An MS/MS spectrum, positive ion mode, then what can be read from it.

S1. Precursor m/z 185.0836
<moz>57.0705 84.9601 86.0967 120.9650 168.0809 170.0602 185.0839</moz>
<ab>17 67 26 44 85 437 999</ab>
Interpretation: Formula candidates: C9H14ClN2+, score 0.12. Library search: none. It comes off at 413 s.

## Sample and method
Organism: Caenorhabditis elegans
Acquired on: Q Exactive HF
Preparation in this study: Lyophilized worm pellets or media extracted with methanol, dried, resuspended in methanol. Hypersil GOLD C18 UHPLC, water-acetonitrile with formic acid, Q Exactive HF, ESI positive, MS2 top10.
Genotype: wild type
Material: worm body (endo-metabolome)
Method: positive mode, MS2 top10
Strain: N2 (wild type)
Dataset: Serotonin biosynthesis and metabolism in C. elegans
Repository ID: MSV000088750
